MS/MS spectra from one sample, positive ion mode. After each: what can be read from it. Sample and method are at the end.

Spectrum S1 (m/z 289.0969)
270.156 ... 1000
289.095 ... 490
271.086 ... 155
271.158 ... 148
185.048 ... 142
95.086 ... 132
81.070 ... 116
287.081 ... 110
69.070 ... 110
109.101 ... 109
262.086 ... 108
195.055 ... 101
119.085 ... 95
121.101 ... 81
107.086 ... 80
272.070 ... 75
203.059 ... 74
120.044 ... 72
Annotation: By mass alone: 119.085 C9H11+, 109.101 C8H13+, 107.086 C8H11+, 95.086 C7H11+. RT 2505 s.

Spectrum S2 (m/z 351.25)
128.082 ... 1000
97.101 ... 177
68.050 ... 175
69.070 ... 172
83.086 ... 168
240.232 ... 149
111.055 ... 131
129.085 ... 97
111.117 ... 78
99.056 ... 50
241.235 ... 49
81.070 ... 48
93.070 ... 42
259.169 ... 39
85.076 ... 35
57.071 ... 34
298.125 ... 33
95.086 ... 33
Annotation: By mass alone: 128.082 C5H10N3O+, 111.117 C8H15+, 111.055 C5H7N2O+, 99.056 C4H7N2O+, 97.101 C7H13+. RT 2506 s.

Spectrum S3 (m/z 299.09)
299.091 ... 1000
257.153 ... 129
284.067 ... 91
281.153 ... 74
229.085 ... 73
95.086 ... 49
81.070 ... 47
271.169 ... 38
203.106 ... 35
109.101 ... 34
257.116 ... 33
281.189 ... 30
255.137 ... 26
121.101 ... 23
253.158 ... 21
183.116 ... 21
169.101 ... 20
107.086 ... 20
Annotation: By mass alone: 169.101 C13H13+, 109.101 C8H13+, 107.086 C8H11+, 95.086 C7H11+. RT 2506 s.

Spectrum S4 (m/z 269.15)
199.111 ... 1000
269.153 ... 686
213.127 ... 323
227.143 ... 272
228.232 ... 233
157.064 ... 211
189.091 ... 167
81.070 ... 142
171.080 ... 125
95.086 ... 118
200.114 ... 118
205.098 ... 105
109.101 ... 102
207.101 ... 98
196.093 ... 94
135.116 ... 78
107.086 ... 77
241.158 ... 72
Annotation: By mass alone: 135.116 C10H15+, 109.101 C8H13+, 107.086 C8H11+, 95.086 C7H11+. RT 2506 s.

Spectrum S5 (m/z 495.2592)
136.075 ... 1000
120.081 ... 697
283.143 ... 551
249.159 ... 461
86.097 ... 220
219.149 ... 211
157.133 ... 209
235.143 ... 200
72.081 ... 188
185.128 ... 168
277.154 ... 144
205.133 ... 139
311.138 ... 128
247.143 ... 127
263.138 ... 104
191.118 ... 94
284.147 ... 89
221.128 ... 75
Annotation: By mass alone: 157.133 C8H17N2O+, 136.075 C8H10NO+, 120.081 C8H10N+. RT 2507 s.

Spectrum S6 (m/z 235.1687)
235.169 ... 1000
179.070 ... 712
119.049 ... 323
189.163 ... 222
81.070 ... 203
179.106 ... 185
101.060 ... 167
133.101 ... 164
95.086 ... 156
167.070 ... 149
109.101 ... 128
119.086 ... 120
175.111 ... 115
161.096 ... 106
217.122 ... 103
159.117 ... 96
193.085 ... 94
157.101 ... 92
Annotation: By mass alone: 159.117 C12H15+, 133.101 C10H13+, 119.086 C9H11+, 109.101 C8H13+, 101.060 C5H9O2+, 95.086 C7H11+. RT 2507 s.

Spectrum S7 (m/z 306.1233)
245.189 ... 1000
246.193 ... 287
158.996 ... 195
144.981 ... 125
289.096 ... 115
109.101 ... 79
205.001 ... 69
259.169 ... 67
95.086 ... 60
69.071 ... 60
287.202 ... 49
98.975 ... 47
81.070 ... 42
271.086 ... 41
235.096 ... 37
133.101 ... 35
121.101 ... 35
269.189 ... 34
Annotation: By mass alone: 109.101 C8H13+, 95.086 C7H11+. RT 2508 s.

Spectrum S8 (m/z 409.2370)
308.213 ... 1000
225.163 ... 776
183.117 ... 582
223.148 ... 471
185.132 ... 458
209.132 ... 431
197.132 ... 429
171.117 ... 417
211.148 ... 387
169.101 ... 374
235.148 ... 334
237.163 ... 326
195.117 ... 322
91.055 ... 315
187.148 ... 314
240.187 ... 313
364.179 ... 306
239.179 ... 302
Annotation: By mass alone: 171.117 C13H15+, 169.101 C13H13+, 91.055 C7H7+. RT 2508 s.

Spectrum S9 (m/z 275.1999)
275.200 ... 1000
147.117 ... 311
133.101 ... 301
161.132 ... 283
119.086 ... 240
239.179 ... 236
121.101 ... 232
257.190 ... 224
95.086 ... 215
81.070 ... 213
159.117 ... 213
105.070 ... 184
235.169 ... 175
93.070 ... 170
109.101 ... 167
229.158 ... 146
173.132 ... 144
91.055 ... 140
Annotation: By mass alone: 173.132 C13H17+, 161.132 C12H17+, 159.117 C12H15+, 147.117 C11H15+, 133.101 C10H13+, 119.086 C9H11+, 109.101 C8H13+, 105.070 C8H9+, 95.086 C7H11+, 93.070 C7H9+, 91.055 C7H7+. RT 2510 s.

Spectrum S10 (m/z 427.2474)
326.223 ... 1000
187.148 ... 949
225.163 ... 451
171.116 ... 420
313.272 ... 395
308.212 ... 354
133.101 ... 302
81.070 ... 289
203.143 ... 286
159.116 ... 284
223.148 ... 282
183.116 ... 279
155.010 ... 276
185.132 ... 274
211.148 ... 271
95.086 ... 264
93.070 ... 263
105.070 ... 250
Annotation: By mass alone: 171.116 C13H15+, 159.116 C12H15+, 133.101 C10H13+, 105.070 C8H9+, 95.086 C7H11+, 93.070 C7H9+. RT 2511 s.

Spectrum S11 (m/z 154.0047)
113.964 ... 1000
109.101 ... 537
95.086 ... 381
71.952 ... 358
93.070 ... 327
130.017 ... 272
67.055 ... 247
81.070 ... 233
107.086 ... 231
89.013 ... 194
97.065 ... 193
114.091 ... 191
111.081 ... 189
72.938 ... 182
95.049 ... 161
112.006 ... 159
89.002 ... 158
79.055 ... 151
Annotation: Unassigned. RT 2512 s.

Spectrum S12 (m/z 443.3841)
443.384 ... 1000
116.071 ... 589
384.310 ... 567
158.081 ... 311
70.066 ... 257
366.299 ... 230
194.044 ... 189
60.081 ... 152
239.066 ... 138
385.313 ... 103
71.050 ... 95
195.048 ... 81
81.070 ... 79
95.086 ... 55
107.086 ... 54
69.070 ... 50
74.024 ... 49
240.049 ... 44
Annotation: By mass alone: 158.081 C7H12NO3+, 116.071 C5H10NO2+, 107.086 C8H11+. RT 2512 s.

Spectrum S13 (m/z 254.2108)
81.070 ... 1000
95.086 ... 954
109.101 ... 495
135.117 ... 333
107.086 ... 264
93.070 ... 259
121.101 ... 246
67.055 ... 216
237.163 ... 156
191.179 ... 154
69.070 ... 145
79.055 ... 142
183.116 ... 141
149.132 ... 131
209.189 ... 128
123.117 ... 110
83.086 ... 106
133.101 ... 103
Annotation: By mass alone: 149.132 C11H17+, 135.117 C10H15+, 123.117 C9H15+, 109.101 C8H13+, 107.086 C8H11+, 95.086 C7H11+, 93.070 C7H9+. RT 2513 s.

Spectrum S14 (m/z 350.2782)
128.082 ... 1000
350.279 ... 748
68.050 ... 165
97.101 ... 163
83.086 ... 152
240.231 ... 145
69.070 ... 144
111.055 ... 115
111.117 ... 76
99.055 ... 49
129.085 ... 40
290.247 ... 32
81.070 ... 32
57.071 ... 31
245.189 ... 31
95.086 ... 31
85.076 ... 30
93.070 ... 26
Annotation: By mass alone: 128.082 C5H10N3O+, 111.117 C8H15+, 111.055 C5H7N2O+, 97.101 C7H13+. RT 2514 s.

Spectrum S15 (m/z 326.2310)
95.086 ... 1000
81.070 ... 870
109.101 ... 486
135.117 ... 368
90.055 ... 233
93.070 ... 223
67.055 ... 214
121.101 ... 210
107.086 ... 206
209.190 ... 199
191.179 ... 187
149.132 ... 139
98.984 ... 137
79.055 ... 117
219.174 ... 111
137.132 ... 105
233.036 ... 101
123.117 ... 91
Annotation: By mass alone: 149.132 C11H17+, 137.132 C10H17+, 135.117 C10H15+, 123.117 C9H15+, 109.101 C8H13+, 107.086 C8H11+, 95.086 C7H11+, 93.070 C7H9+, 90.055 C3H8NO2+. RT 2514 s.

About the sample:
Organism: Aspergillus wentii
Mass spectrometer: Q Exactive
Dataset: FAC-MS A terreus
Tags: FAC-MS
